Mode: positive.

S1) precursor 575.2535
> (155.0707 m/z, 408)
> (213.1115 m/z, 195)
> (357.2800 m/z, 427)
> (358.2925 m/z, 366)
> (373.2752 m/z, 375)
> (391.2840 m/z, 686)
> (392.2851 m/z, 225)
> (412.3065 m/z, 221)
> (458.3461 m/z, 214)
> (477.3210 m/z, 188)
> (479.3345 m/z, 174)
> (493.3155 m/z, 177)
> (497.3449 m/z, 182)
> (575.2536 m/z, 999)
Ion formula C33H36FN2O6+; adduct and structure open. A better scan would help confirm this. Some main peaks are unassigned, so the spectrum may be mixed. Eluted at 336 s.

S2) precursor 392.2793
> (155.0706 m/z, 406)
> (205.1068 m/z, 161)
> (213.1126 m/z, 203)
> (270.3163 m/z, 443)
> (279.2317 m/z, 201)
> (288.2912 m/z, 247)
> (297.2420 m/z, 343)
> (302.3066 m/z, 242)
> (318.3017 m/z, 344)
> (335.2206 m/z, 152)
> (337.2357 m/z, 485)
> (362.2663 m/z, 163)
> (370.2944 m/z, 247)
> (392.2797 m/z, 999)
Best ion formula, uncertain: C23H38NO4+. Eluted at 346 s.

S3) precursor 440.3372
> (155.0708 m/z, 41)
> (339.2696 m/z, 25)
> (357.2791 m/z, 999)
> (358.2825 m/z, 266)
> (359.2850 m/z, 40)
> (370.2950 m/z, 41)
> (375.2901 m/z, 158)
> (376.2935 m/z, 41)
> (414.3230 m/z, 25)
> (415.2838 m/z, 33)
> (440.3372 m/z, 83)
Best ion formula, uncertain: C25H46NO5+. Confidence 0.76. Eluted at 353 s.
Peaks: m/z 155.0708 C8H11O3+; m/z 357.2791 C24H37O2+; m/z 370.2950 C21H40NO4+; m/z 375.2901 C24H39O3+; m/z 440.3372 C25H46NO5+ precursor

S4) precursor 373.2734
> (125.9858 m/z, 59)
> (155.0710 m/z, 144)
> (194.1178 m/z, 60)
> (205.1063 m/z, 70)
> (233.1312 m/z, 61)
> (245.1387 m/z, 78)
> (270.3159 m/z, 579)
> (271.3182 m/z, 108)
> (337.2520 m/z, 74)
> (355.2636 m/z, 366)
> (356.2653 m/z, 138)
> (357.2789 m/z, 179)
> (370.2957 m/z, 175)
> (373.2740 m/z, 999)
Best ion formula, uncertain: C24H37O3+. Eluted at 356 s.

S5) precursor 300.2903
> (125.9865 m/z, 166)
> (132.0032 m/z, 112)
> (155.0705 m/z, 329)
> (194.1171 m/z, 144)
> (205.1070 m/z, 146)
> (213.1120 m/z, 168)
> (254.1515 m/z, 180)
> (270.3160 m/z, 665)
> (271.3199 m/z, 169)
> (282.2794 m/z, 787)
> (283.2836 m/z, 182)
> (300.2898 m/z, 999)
Ion formula C18H38NO2+; adduct and structure open. Some main peaks are unassigned, so the spectrum may be mixed. Eluted at 359 s.

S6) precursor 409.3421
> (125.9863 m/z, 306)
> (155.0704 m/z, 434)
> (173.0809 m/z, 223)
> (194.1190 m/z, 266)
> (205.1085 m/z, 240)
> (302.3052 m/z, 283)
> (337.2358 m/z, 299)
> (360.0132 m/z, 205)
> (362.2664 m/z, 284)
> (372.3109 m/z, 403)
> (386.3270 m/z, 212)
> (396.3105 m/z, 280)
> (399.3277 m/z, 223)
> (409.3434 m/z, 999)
Ion formula C24H45N2O3+; adduct and structure open. A better scan would help confirm this. Eluted at 364 s.

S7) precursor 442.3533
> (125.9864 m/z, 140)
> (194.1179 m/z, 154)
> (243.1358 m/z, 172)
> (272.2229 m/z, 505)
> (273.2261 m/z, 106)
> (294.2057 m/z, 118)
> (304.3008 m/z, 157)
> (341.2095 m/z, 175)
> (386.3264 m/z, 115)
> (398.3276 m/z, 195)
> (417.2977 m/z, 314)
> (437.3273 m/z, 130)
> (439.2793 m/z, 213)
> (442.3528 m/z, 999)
Ion formula C25H48NO5+; adduct and structure open. A better scan would help confirm this. Eluted at 372 s.

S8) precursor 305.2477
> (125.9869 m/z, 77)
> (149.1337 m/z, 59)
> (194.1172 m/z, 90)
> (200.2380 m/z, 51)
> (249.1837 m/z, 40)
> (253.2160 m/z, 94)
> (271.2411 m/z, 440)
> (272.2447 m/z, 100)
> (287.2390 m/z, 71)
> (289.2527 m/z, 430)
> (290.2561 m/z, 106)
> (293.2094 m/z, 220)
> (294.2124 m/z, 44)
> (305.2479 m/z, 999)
Ion formula C20H33O2+; adduct and structure open. Eluted at 390 s.

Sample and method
Source: Homo sapiens
Mass spectrometer: maXis
Preparation in this study: Feces extracted in 50% MeOH with sulfamethazine, diluted 10x, C18 reversed-phase UHPLC on a Bruker maXis Impact QTOF.
Treatment: no buffer
Material: feces
Clinical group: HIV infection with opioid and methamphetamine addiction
Extract: 50% methanol
Method: C18 RP-UHPLC, Bruker maXis Impact
Data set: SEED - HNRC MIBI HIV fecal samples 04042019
Keywords: CMI, SEED, HIV, fecal, Human
Accession: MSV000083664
